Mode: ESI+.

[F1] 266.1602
> 30 %: 266.160 [C11H24NO6+ precursor], 104.107 [C5H14NO+] | ≤ 5 %: 122.071, 99.044 [C5H7O2+], 144.048, 97.028 [C5H5O2+], 87.044 [C4H7O2+], 127.039 [C6H7O3+]
-> Tentatively C[N+](C)(C)CCOC1OC(CO)C(O)C(O)C1O or a related isomer (C11H24NO6, [M]+). Likely class: Organooxygen compounds. RT 0.2 min.
Possible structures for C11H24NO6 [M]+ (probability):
  C[N+](C)(C)CCOC1OC(CO)C(O)C(O)C1O (0.50)
  C[N+](C)(C)CCOCC1OC(O)C(O)C(O)C1O (0.07)
  not listed (0.43)

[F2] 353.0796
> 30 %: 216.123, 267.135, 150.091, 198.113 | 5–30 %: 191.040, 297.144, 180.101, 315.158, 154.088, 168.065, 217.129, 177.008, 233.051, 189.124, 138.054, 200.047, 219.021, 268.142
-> Tentative composition C15H23NaO2PS2+. This scan alone may not settle the call. Some main peaks are unassigned, so the spectrum may be mixed. RT 0.3 min.

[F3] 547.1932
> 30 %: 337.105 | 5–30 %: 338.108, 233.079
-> Candidate ion formulas, none certain: C26H31N2O11+ (score 0.09, explains 100%). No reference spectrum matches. RT 0.1 min.

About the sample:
Species: Homo sapiens
Instrument: maXis
Preparation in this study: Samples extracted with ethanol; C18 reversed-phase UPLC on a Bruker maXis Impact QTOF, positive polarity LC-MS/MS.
Method: C18 RP-UPLC maXis Impact positive mode
Material: feces
Clinical group: healthy late preterm infant
Tags: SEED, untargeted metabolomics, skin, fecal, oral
